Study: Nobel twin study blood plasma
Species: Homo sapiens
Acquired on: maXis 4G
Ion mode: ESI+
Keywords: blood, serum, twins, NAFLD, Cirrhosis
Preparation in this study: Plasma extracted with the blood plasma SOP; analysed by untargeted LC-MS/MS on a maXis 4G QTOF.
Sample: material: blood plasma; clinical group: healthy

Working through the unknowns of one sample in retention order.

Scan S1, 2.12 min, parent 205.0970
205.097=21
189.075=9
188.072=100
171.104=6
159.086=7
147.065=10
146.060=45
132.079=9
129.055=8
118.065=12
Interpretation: Ion formula C11H13N2O2+; adduct and structure open. A better scan would help confirm this.

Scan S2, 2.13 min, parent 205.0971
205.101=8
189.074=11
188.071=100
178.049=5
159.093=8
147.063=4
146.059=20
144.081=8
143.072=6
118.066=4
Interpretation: [M+H]+ of C11H12N2O2, probably Tryptophan, NC(Cc1c[nH]c2ccccc12)C(=O)O. Class: Indoles and derivatives. A better scan would help confirm this.
Assigned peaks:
- 144.081 C10H10N+
- 146.059 C9H8NO+
- 188.071 C11H10NO2+
Possible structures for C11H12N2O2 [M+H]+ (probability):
- 0.87 Tryptophan, NC(Cc1c[nH]c2ccccc12)C(=O)O
- 0.13 none of these

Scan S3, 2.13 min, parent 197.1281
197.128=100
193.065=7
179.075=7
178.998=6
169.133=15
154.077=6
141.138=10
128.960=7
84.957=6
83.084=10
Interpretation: Ion formula probably C10H17N2O2+.

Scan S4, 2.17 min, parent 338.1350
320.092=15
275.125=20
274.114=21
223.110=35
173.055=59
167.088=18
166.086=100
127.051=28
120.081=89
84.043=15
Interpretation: Ion C15H20N3O6+, likely [M+H]+ of C15H19N3O6; structure open. A better scan would help confirm this.
Assigned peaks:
- 120.081 C8H10N+
- 166.086 C9H12NO2+
- 173.055 C6H9N2O4+
- 223.110 C14H13N3+•
- 275.125 C14H17N3O3+•
Possible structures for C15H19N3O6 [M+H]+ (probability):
- 0.18 Asp-Gly-Phe, NC(CC(=O)O)C(=O)NCC(=O)NC(Cc1ccccc1)C(=O)O
- 0.11 Gly-Asp-Phe, NCC(=O)NC(CC(=O)O)C(=O)NC(Cc1ccccc1)C(=O)O
- 0.71 none of these

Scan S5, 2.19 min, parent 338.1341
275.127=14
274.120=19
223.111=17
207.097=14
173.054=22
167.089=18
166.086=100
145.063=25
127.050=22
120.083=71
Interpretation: Ion C15H20N3O6+, likely [M+H]+ of C15H19N3O6; structure open.
Assigned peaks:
- 127.050 C5H7N2O2+
- 145.063 C8H7N3+•
- 166.086 C9H12NO2+
- 207.097 C7H15N2O5+
- 223.111 C14H13N3+•
Possible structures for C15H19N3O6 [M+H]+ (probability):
- 0.19 Gly-Asp-Phe, NCC(=O)NC(CC(=O)O)C(=O)NC(Cc1ccccc1)C(=O)O
- 0.18 Asp-Gly-Phe, NC(CC(=O)O)C(=O)NCC(=O)NC(Cc1ccccc1)C(=O)O
- 0.63 none of these

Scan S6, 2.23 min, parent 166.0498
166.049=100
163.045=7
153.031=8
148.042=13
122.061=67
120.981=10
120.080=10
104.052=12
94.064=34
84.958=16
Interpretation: Ion C8H8NO3+, likely [M+H]+ of C8H7NO3; structure open.

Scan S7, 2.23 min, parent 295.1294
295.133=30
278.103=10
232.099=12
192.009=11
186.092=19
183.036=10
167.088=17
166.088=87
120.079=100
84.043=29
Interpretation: Ion formula probably C14H19N2O5+.

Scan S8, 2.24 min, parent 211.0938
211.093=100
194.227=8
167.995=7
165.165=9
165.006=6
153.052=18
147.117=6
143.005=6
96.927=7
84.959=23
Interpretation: Ion formula C9H16NaO4+; adduct and structure open. Another ion of the same compound would help confirm this.

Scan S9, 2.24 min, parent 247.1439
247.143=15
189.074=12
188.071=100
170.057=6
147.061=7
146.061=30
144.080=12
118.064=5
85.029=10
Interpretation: Ion formula C14H19N2O2+; adduct and structure open. A better scan would help confirm this.
Assigned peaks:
- 118.064 C8H8N+
- 144.080 C10H10N+
- 146.061 C9H8NO+
- 188.071 C11H10NO2+
- 247.143 precursor

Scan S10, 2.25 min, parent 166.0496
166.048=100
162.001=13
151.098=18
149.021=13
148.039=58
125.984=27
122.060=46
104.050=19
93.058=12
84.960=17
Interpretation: Ion C8H8NO3+, likely [M+H]+ of C8H7NO3; structure open.

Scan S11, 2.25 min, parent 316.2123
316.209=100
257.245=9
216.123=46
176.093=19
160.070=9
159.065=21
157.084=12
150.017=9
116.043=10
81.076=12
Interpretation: By mass alone: 159.065 C7H11O4+. No confident formula. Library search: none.

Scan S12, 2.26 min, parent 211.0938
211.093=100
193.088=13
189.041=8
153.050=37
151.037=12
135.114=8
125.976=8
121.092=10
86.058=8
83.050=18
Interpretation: Ion formula C9H16NaO4+; adduct and structure open. Another ion of the same compound would help confirm this.

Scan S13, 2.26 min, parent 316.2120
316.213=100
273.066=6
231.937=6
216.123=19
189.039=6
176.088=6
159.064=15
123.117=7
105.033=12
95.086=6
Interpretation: By mass alone: 123.117 C9H15+, 105.033 C7H5O+. No confident formula. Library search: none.

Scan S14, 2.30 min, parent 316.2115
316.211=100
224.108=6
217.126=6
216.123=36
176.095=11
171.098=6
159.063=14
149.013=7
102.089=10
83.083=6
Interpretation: Ion C16H30NO5+, likely [M+H]+ of C16H29NO5; structure open.

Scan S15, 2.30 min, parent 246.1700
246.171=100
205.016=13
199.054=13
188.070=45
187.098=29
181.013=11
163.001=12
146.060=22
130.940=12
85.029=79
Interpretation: Ion formula probably C12H24NO4+.

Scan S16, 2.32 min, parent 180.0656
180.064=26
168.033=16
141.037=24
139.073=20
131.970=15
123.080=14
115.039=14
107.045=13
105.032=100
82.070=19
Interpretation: Ion C9H10NO3+, likely [M+H]+ of C9H9NO3; structure open.

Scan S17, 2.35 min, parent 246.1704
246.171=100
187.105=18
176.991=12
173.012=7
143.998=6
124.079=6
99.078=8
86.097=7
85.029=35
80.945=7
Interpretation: Ion formula C12H24NO4+; adduct and structure open. A better scan would help confirm this.

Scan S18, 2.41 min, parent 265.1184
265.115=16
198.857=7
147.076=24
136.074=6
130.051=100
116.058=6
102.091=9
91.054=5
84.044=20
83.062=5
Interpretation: Ion formula C13H17N2O4+; adduct and structure open. A better scan would help confirm this.

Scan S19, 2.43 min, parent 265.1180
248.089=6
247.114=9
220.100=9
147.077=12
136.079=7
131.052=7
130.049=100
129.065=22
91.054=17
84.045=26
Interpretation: [M+H]+ of C13H16N2O4; best candidate, uncertain: Phenylacetylglutamine, NC(=O)CCC(NC(=O)Cc1ccccc1)C(=O)O. Class: Carboxylic acids and derivatives. A better scan would help confirm this.
Assigned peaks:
- 84.045 C4H6NO+
- 91.054 C7H7+
- 129.065 C5H9N2O2+
- 130.049 C5H8NO3+
Possible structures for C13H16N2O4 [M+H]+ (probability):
- 0.52 Phenylacetylglutamine, NC(=O)CCC(NC(=O)Cc1ccccc1)C(=O)O
- 0.48 none of these

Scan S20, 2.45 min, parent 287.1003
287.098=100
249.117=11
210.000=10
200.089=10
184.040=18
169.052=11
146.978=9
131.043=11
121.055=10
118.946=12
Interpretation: Ion formula probably C13H16N2NaO4+. A better scan would help confirm this.

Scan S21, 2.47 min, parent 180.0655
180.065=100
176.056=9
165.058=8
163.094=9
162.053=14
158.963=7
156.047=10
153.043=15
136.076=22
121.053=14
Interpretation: Ion formula C9H10NO3+; adduct and structure open. A better scan would help confirm this.

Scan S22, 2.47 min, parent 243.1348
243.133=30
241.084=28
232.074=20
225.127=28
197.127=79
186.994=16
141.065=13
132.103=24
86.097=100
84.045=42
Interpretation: No confident formula. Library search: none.

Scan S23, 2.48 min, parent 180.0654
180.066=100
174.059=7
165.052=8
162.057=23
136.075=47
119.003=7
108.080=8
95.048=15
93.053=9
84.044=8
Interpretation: Ion C9H10NO3+, likely [M+H]+ of C9H9NO3; structure open.

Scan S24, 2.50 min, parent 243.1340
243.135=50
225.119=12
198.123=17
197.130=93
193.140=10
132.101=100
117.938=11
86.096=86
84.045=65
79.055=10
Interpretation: Ion C11H19N2O4+, likely [M+H]+ of C11H18N2O4; structure open. Class: Carboxylic acids and derivatives. A better scan would help confirm this.
Assigned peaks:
- 79.055 C6H7+
- 84.045 C4H6NO+
- 86.096 C5H12N+
- 132.101 C6H14NO2+
- 243.135 precursor
Possible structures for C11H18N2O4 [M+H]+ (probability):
- 0.35 Pyroglutamylleucine, CC(C)CC(NC(=O)C1CCC(=O)N1)C(=O)O
- 0.06 PyroglutamylIsoleucine, CCC(C)C(NC(=O)C1CCC(=O)N1)C(=O)O
- 0.59 none of these

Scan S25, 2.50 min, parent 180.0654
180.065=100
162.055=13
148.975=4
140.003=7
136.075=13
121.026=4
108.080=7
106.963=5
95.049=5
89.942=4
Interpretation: Ion C9H10NO3+, likely [M+H]+ of C9H9NO3; structure open.

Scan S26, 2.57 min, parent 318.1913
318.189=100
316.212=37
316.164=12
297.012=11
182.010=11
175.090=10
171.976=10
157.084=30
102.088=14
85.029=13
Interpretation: Ion formula C15H28NO6+; adduct and structure open. A better scan would help confirm this.

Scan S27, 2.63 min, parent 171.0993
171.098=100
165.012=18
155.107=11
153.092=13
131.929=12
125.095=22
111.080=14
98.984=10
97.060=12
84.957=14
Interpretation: Ion formula probably C7H16NaO3+. Another ion of the same compound would help confirm this.

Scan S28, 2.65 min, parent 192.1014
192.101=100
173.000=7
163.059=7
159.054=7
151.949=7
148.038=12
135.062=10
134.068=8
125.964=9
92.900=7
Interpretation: Ion formula C11H14NO2+; adduct and structure open. A better scan would help confirm this.

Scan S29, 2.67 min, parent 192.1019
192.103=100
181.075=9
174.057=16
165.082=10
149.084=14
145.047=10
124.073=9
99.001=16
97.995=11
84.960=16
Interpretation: Ion formula C11H14NO2+; adduct and structure open. A better scan would help confirm this.

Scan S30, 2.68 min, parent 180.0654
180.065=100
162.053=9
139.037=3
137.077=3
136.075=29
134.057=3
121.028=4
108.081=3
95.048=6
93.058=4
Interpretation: Ion C9H10NO3+, likely [M+H]+ of C9H9NO3; structure open. A better scan would help confirm this.
Assigned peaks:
- 93.058 C6H7N+•
- 95.048 C6H7O+
- 108.081 C7H10N+
- 121.028 C7H5O2+
- 136.075 C8H10NO+
- 180.065 precursor
